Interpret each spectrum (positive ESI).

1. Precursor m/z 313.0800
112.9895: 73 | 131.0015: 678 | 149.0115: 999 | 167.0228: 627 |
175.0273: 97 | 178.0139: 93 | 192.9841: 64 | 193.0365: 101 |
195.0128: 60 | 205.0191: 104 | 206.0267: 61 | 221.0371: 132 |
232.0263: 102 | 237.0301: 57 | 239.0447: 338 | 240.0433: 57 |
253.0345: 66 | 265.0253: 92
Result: Likely metal adduct ion. It comes off at 12 s.

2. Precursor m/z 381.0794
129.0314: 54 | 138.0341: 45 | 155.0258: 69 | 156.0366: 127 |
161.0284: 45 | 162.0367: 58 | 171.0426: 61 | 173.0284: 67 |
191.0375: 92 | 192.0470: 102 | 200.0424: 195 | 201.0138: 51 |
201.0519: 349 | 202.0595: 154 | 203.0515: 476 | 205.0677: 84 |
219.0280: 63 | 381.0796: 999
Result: Not annotated. It comes off at 14 s.

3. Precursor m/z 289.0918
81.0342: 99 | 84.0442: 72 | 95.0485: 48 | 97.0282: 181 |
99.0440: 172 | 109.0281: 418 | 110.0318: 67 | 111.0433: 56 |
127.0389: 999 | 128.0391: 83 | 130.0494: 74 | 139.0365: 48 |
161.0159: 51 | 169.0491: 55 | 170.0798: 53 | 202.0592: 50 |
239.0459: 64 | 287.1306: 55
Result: Precursor loses C6H10O5 to 127.0389, C6H12O6 to 109.0281. Tentative composition C12H17O8+. This scan alone may not settle the call. It comes off at 20 s.

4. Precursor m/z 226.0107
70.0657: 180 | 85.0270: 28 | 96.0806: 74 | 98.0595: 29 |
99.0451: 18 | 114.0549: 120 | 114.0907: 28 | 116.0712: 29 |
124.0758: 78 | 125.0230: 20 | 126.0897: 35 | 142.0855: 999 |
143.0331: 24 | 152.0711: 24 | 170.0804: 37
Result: By mass alone: 114.0549 C5H8NO2+, 70.0657 C4H8N+. Possible markers: 70.0657 (proline immonium). It comes off at 22 s.

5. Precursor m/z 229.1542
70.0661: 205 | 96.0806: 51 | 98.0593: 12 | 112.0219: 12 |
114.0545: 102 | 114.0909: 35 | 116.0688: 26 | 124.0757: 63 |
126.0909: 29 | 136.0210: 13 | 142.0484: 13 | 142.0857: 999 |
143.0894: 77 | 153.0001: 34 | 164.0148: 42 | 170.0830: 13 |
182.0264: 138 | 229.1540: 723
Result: Peaks explained: 142.0857 C7H12NO2+, 124.0757 C7H10NO+, 114.0545 C5H8NO2+. [M]+ of C11H21N2O3; best candidate, uncertain: Tmap, CC(C(=O)N1CCCC1C(=O)[O-])[N+](C)(C)C. It comes off at 23 s.
Candidates, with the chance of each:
Tmap, CC(C(=O)N1CCCC1C(=O)[O-])[N+](C)(C)C as [M]+ 0.67
C[N+](C)(C)CCC(=O)N1CCCC1C(=O)O as [M]+ (in silico) 0.03
something else 0.30

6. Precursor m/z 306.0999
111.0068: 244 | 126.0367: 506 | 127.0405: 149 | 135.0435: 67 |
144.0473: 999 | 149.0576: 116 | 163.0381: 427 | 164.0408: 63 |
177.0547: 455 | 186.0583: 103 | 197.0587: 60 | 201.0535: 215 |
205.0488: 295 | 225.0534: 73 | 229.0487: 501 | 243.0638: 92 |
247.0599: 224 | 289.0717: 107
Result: Precursor loses NH3 to 289.0717, C6H10O5 to 144.0473, C6H12O6 to 126.0367. Ion C12H20NO6S+, likely [M+H]+ of C12H19NO6S; structure open. This scan alone may not settle the call. It comes off at 27 s.
Candidates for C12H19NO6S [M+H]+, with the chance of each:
Cc1ncsc1CCOC1OC(CO)C(O)C(O)C1O (in silico) 0.16
something else 0.84

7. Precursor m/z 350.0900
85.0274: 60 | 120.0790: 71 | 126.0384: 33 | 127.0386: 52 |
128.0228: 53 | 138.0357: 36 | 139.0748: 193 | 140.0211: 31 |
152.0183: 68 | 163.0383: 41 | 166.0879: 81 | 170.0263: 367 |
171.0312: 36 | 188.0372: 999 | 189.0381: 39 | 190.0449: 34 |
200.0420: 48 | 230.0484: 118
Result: Precursor loses C6H10O5 to 188.0372, C6H12O6 to 170.0263. Ion C13H20NO8S+, likely [M+H]+ of C13H19NO8S; structure open. This scan alone may not settle the call. It comes off at 30 s.

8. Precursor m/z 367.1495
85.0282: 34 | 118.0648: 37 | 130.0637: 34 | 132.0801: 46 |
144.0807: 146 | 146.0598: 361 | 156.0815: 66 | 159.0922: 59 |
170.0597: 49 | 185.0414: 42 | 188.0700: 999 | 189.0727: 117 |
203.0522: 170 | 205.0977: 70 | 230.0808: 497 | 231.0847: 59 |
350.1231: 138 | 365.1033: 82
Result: Precursor loses NH3 to 350.1231. Assigned ions: 230.0808 C13H12NO3+, 188.0700 C11H10NO2+, 146.0598 C9H8NO+. Tentatively 1-beta-D-Glucopyranosyl-L-tryptophan, NC(Cc1cn(C2OC(CO)C(O)C(O)C2O)c2ccccc12)C(=O)O or a related isomer (C17H22N2O7, [M+H]+). It comes off at 31 s.
Candidates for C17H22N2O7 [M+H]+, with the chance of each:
Tryptophan 2-C-mannoside, NC(Cc1c(C2OC(CO)C(O)C(O)C2O)[nH]c2ccccc12)C(=O)O 0.29
1-beta-D-Glucopyranosyl-L-tryptophan, NC(Cc1cn(C2OC(CO)C(O)C(O)C2O)c2ccccc12)C(=O)O 0.09
NC(Cc1c[nH]c2ccccc12)C(=O)OC1C(O)OC(CO)C(O)C1O 0.04
something else 0.58

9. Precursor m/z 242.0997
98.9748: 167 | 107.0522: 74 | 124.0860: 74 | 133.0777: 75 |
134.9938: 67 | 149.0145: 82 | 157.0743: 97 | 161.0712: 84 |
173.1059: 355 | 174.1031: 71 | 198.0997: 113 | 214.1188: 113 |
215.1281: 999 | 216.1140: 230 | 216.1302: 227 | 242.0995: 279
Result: Composition C9H17NNaO5+; not identified further. This ion alone may not settle the call. Much of the strong signal is not assigned to this ion. It comes off at 38 s.

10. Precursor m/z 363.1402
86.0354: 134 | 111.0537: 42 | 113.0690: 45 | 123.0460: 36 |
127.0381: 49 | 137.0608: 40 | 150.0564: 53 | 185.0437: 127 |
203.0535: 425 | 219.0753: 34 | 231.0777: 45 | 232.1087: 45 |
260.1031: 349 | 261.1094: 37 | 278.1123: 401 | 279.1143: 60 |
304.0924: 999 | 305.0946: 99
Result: Unknown. It comes off at 38 s.

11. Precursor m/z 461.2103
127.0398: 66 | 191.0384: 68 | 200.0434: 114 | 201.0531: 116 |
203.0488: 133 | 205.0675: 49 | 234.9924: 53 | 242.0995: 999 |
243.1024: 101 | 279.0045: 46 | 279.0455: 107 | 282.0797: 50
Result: Likely pantothenic acid, CC(C)(CO)C(O)C(=O)NCCC(=O)O (C9H17NO5, [2M+Na]+). This ion alone may not settle the call. It comes off at 39 s.

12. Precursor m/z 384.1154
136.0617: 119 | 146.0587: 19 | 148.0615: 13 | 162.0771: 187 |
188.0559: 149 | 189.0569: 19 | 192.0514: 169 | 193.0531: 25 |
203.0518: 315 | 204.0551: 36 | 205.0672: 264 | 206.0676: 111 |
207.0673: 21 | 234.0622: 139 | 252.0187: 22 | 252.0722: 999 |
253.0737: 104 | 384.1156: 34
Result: Precursor loses C5H8O4 to 252.0722. Fragments: 252.0722 C9H10N5O4+, 162.0771 C7H8N5+. Likely S-N6-succinyladenosine, O=C(O)CC(Nc1ncnc2c1ncn2C1OC(CO)C(O)C1O)C(=O)O (C14H17N5O8, [M+H]+). It comes off at 40 s.
Candidates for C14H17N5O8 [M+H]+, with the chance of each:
S-N6-succinyladenosine, O=C(O)CC(Nc1ncnc2c1ncn2C1OC(CO)C(O)C1O)C(=O)O 0.73
something else 0.27

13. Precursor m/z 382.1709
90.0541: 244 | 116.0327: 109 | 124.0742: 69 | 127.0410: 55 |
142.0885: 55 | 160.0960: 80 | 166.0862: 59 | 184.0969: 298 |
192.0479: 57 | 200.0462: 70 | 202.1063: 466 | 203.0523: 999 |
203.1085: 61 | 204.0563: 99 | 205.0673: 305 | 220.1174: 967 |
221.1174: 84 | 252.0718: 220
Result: Precursor loses C6H10O5 to 220.1174, C6H12O6 to 202.1063. Main product ions: 252.0718 C8H14NO8+, 221.1174 C13H17O3+, 220.1174 C9H18NO5+, 202.1063 C9H16NO4+, 184.0969 C9H14NO3+, 90.0541 C3H8NO2+. Composition C15H28NO10+; not identified further. Likely class: Fatty Acyls. It comes off at 44 s.

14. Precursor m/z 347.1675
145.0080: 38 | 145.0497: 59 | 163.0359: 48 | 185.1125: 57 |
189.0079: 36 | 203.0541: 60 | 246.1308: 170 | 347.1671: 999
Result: Composition C14H28NaO8+; not identified further. This scan alone may not settle the call. It comes off at 49 s.

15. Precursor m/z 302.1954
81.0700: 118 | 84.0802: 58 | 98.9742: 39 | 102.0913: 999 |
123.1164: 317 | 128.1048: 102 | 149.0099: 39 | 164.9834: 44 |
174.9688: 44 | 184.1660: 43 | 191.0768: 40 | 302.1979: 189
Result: Fragments: 123.1164 C9H15+, 102.0913 C5H12NO+, 84.0802 C5H10N+, 81.0700 C6H9+. [M+H]+ of C15H27NO5; best candidate, uncertain: CC1(C)CC(OC(=O)CCC(=O)O)CC(C)(C)N1CCO. It comes off at 49 s.
Candidates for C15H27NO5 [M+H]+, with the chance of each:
CC1(C)CC(OC(=O)CCC(=O)O)CC(C)(C)N1CCO 0.64
CC1(C)CC(O)CC(C)(C)N1CCOC(=O)CCC(=O)O 0.05
CCON1C(C)(C)CC(OC(=O)CCC(=O)O)CC1(C)C 0.04
CC(O)N1C(C)(C)CC(OC(=O)CCC(=O)O)CC1(C)C 0.03
something else 0.24

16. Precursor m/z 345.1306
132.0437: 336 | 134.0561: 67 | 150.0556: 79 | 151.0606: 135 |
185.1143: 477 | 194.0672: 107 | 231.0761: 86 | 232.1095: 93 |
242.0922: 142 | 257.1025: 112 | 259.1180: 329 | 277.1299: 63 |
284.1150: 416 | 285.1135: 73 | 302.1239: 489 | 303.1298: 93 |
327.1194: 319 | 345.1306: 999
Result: Precursor loses H2O to 327.1194, HNCO to 302.1239. It comes off at 57 s.

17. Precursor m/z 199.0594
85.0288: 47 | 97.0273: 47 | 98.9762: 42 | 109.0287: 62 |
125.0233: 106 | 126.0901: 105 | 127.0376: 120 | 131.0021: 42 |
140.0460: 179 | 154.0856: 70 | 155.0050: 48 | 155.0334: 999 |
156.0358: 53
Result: Tentative composition C9H11O5+. The call may need more than this one scan. It comes off at 58 s.
Candidates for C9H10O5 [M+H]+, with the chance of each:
Syringic acid, COc1cc(C(=O)O)cc(OC)c1O 0.47
something else 0.53

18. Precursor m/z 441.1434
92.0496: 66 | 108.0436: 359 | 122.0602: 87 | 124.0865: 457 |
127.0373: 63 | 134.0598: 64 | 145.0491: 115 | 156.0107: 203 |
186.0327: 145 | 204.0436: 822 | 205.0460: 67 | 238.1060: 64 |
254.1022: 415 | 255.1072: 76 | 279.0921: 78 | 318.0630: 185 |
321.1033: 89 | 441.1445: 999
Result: Assigned ions: 318.0630 C12H16NO7S+, 254.1022 C12H16NO5+, 156.0107 C6H6NO2S+, 145.0491 C6H9O4+, 124.0865 C6H10N3+, 108.0436 C6H6NO+. Likely Cc1cc(C)nc(NS(=O)(=O)c2ccc(NC3OC(CO)C(O)C(O)C3O)cc2)n1 (C18H24N4O7S, [M+H]+). It comes off at 62 s.
Candidates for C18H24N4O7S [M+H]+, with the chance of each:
Cc1cc(C)nc(NS(=O)(=O)c2ccc(NC3OC(CO)C(O)C(O)C3O)cc2)n1 0.76
something else 0.24

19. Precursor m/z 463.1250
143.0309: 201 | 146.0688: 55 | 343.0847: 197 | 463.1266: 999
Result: Likely Cc1cc(C)nc(NS(=O)(=O)c2ccc(NC3OC(CO)C(O)C(O)C3O)cc2)n1 (C18H24N4O7S, [M+Na]+). This ion alone may not settle the call. It comes off at 67 s.

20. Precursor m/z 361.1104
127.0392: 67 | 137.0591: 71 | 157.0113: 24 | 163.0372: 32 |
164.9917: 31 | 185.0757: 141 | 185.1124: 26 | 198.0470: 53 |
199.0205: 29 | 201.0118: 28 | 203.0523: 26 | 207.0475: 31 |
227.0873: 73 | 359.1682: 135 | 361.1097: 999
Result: Fragments: 227.0873 C9H16NaO5+, 207.0475 C5H12NaO7+, 203.0523 C6H12NaO6+, 199.0205 C6H8NaO6+, 137.0591 C8H9O2+, 127.0392 C6H7O3+. Tentative composition C13H22NaO10+. It comes off at 76 s.

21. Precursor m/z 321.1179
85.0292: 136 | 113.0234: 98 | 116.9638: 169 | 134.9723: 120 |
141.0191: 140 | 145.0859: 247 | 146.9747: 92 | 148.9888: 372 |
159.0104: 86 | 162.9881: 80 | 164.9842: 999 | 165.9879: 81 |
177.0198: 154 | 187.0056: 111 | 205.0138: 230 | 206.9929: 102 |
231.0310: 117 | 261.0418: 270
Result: Precursor loses C6H8O6 to 145.0859. By mass alone: 145.0859 C7H13O3+, 113.0234 C5H5O3+. It comes off at 76 s.

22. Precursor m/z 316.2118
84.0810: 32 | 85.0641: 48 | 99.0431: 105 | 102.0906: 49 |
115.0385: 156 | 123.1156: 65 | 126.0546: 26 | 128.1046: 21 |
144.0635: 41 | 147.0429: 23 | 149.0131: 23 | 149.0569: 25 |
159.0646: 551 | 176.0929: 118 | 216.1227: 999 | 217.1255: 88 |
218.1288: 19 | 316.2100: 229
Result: [M+H]+ of C16H29NO5; best candidate, uncertain: COC(=O)CCC(=O)OCCN1C(C)(C)CC(O)CC1(C)C. It comes off at 92 s.
Candidates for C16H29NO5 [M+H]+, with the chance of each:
COC(=O)CCC(=O)OCCN1C(C)(C)CC(O)CC1(C)C 0.64
C=C(CC(=O)OC)OOCCN1C(C)(C)CC(O)CC1(C)C 0.06
COC(=O)CCC(=O)OCCN1C(C)(C)CCC(O)C1(C)C 0.03
something else 0.27

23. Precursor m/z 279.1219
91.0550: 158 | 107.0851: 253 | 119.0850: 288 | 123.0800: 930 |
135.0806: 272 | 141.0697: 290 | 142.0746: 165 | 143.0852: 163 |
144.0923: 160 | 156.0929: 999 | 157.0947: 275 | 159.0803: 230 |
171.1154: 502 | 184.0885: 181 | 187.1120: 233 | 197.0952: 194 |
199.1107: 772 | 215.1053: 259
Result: Precursor loses CH2O2 + H2O to 215.1053. Main product ions: 199.1107 C14H15O+, 171.1154 C13H15+, 141.0697 C11H9+, 135.0806 C9H11O+, 123.0800 C8H11O+, 119.0850 C9H11+. Ion C15H19O5+, likely [M+H]+ of C15H18O5; structure open. It comes off at 111 s.

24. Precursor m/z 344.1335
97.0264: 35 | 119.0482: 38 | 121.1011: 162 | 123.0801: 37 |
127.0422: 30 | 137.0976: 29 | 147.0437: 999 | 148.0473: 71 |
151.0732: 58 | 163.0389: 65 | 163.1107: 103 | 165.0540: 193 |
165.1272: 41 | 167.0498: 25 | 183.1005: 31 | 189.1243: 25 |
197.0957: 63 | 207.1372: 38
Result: Assigned ions: 165.0540 C9H9O3+, 163.1107 C11H15O+, 147.0437 C9H7O2+, 121.1011 C9H13+. Tentatively Coumaroyl Hexoside, O=C(C=Cc1ccc(O)cc1)OC1OC(CO)C(O)C(O)C1O or a related isomer (C15H18O8, [M+NH4]+). It comes off at 116 s.
Candidates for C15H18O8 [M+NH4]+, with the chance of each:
Coumaroyl Hexoside, O=C(C=Cc1ccc(O)cc1)OC1OC(CO)C(O)C(O)C1O 0.54
O=C(C=Cc1ccccc1O)OC1OC(CO)C(O)C(O)C1O 0.05
O=C(C=Cc1ccc(O)cc1)OCC1OC(O)C(O)C(O)C1O 0.04
O=C(O)C=Cc1ccc(OC2OC(CO)C(O)C(O)C2O)cc1 0.04
something else 0.33

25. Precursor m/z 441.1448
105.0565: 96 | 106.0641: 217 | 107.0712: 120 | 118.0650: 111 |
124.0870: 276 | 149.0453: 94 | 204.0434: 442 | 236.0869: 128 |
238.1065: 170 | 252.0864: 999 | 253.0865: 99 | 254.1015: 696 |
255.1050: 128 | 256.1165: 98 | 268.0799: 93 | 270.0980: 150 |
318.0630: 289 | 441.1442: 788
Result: By mass alone: 149.0453 C6H5N4O+, 118.0650 C8H8N+, 106.0641 C7H8N+. It comes off at 118 s.

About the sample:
Source given for the study: food metagenome
Instrument: maXis
This injection: method: C18 RP-UHPLC, Bruker maXis Impact Q-TOF, positive mode LC-MS/MS; material: food and beverage; extract: ethanol
Project: Global Foodomics dataset 3500
